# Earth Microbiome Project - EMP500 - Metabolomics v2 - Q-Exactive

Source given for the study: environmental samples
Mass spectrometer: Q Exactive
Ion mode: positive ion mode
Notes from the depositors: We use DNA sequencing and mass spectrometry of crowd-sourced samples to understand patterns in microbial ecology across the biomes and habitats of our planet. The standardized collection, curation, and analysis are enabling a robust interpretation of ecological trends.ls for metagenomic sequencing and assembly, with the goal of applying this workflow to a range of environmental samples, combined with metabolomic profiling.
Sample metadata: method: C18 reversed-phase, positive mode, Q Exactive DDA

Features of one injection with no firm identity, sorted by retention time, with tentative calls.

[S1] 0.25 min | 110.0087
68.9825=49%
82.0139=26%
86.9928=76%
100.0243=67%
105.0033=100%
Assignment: Reads as magnesium adduct ion (MgC3H4NO2+).

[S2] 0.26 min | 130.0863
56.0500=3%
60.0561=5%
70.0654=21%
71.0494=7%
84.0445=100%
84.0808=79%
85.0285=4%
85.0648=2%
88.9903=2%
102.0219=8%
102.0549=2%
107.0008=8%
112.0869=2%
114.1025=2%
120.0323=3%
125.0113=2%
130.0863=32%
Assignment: Tentatively Pipecolic acid, O=C(O)C1CCCCN1 (C6H11NO2, [M+H]+). Class: Carboxylic acids and derivatives.
Possible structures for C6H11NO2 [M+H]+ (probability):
0.68 Pipecolic acid, O=C(O)C1CCCCN1
0.32 something else
Peaks:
130.0863 precursor
84.0808 C5H10N+ loss of CH2O2
84.0445 C4H6NO+ loss of C2H6O
71.0494 C4H7O+ loss of C2H5NO
70.0654 C4H8N+ loss of C2H4O2

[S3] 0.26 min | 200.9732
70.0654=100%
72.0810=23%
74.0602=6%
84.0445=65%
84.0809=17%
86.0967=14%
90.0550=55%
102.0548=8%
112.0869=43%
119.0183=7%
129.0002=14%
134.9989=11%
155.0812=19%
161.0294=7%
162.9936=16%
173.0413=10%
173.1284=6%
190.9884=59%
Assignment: Reads as calcium adduct ion (CaC8H3NO3+). This scan alone may not settle the call.

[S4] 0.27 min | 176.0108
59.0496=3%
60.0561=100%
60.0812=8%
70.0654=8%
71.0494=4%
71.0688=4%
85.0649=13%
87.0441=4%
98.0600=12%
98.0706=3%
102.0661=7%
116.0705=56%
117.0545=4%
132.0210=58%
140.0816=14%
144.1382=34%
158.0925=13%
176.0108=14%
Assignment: Best ion formula, uncertain: C7H7KNO2+. This ion alone may not settle the call. Some main peaks are unassigned, so the spectrum may be mixed.

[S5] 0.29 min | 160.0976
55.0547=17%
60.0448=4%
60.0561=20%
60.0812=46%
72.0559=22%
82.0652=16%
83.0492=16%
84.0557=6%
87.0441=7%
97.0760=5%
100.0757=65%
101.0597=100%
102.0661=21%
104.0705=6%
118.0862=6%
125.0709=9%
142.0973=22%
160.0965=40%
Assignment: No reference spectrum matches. Formula: undetermined. Neutral losses: C2H4O2 to 100.0757. Small ions: 118.0862 C5H12NO2+, 104.0705 C4H10NO2+, 101.0597 C5H9O2+, 100.0757 C5H10NO+, 97.0760 C5H9N2+, 87.0441 C4H7O2+, 83.0492 C5H7O+, 82.0652 C5H8N+, 60.0812 C3H10N+, 55.0547 C4H7+.

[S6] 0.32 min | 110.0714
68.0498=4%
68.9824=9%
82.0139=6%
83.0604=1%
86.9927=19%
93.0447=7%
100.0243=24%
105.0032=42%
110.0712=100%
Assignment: C5H8N3+; most likely C5H7N3 as [M+H]+. No structure assigned.

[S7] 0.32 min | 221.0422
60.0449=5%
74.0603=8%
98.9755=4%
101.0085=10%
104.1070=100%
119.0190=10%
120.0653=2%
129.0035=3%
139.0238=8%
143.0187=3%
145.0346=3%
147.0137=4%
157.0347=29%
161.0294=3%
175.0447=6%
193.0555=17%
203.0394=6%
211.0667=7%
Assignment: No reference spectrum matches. Formula: undetermined. Small ions: 74.0603 C3H8NO+.

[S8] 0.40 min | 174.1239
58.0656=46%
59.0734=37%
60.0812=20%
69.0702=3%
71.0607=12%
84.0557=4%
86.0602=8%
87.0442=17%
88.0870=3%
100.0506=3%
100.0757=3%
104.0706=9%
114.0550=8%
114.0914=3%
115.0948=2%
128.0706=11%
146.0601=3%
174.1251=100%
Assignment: C7H16N3O2+; most likely C7H15N3O2 as [M+H]+. No structure assigned.
Peaks:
174.1251 precursor
128.0706 C6H10NO2+ loss of CH6N2
114.0914 C6H12NO+ loss of CH4N2O
114.0550 C5H8NO2+ loss of C2H8N2
104.0706 C4H10NO2+ loss of C3H6N2
100.0757 C5H10NO+ loss of C2H6N2O
100.0506 C3H6N3O+ loss of C4H10O
88.0870 C3H10N3+ loss of C4H6O2
87.0442 C4H7O2+ loss of C3H9N3
86.0602 C4H8NO+ loss of C3H8N2O
84.0557 C3H6N3+ loss of C4H10O2
71.0607 C3H7N2+
69.0702 C5H9+
60.0812 C3H10N+
58.0656 C3H8N+

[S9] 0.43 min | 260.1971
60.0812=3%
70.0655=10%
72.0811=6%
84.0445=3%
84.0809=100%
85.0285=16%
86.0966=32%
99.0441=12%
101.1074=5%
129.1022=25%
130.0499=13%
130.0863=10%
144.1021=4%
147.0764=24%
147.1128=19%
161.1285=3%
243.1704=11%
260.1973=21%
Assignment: Tentatively H-Lys-Leu-OH, CC(C)CC(NC(=O)C(N)CCCCN)C(=O)O or a related isomer (C12H25N3O3, [M+H]+).
Possible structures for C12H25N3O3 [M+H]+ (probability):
0.55 H-Lys-Leu-OH, CC(C)CC(NC(=O)C(N)CCCCN)C(=O)O
0.04 Lysyl-Isoleucine, CCC(C)C(NC(=O)C(N)CCCCN)C(=O)O
0.41 something else
Peaks:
260.1973 precursor
243.1704 C12H23N2O3+ loss of NH3
147.1128 C6H15N2O2+
147.0764 C5H11N2O3+
144.1021 C7H14NO2+
130.0863 C6H12NO2+
130.0499 C5H8NO3+
129.1022 C6H13N2O+
101.1074 C5H13N2+
99.0441 C5H7O2+
86.0966 C5H12N+
85.0285 C4H5O2+
84.0809 C5H10N+
72.0811 C4H10N+
70.0655 C4H8N+

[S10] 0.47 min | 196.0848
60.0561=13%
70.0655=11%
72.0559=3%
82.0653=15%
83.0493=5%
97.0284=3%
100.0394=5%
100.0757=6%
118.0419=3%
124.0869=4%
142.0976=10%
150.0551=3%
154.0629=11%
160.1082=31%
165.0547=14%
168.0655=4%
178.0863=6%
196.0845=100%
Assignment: Best ion formula, uncertain: C10H11N3Na+. This ion alone may not settle the call.

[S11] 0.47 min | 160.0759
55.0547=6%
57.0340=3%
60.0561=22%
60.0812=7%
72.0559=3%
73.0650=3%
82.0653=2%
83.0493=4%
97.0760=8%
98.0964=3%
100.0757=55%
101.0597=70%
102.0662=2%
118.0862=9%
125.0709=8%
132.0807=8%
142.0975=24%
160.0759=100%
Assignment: C10H10NO+; most likely C10H9NO as [M+H]+. No structure assigned.

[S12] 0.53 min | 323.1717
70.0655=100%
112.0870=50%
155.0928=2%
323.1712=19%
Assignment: C15H23N4O4+; most likely C15H22N4O4 as [M+H]+. No structure assigned.
Peaks:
323.1712 precursor
112.0870 C5H10N3+
70.0655 C4H8N+

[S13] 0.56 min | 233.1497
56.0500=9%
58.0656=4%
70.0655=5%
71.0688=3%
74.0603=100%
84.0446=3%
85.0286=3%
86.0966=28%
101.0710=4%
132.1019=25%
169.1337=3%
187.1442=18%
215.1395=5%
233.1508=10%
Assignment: C10H21N2O4+; most likely C10H20N2O4 as [M+H]+. No structure assigned. Class: Carboxylic acids and derivatives.
Possible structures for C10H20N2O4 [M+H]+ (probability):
0.30 Threonylleucine, CC(C)CC(NC(=O)C(N)C(C)O)C(=O)O
0.10 Thr-Ile, CCC(C)C(NC(=O)C(N)C(C)O)C(=O)O
0.60 something else
Peaks:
233.1508 precursor
215.1395 C10H19N2O3+ loss of H2O
187.1442 C9H19N2O2+ loss of CH2O2
132.1019 C6H14NO2+
86.0966 C5H12N+
74.0603 C3H8NO+
70.0655 C4H8N+
56.0500 C3H6N+

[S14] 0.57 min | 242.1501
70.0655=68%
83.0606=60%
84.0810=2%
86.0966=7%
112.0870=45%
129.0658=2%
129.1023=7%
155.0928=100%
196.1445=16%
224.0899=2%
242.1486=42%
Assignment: Best ion formula, uncertain: C11H20N3O3+.
Possible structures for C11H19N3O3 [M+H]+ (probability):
0.07 CCC(C)C(NC(=O)C1CCC(N)=N1)C(=O)O (in silico)
0.07 CC(C)CC(NC(=O)C1CCC(N)=N1)C(=O)O (in silico)
0.86 something else
Peaks:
242.1486 precursor
196.1445 C10H18N3O+ loss of CH2O2
129.1023 C6H13N2O+
112.0870 C5H10N3+
86.0966 C5H12N+
83.0606 C4H7N2+
70.0655 C4H8N+

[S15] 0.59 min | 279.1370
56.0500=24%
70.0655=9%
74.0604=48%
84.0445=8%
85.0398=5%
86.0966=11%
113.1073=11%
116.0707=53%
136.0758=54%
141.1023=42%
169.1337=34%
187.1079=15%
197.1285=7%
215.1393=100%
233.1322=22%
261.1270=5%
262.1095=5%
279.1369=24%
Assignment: C14H19N2O4+; most likely C14H18N2O4 as [M+H]+. No structure assigned.
Peaks:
279.1369 precursor
197.1285 C10H17N2O2+ loss of C4H2O2
187.1079 C8H15N2O3+ loss of C6H4O
141.1023 C7H13N2O+
136.0758 C8H10NO+
116.0707 C5H10NO2+
113.1073 C6H13N2+
86.0966 C5H12N+
85.0398 C3H5N2O+
84.0445 C4H6NO+
74.0604 C3H8NO+
70.0655 C4H8N+
56.0500 C3H6N+
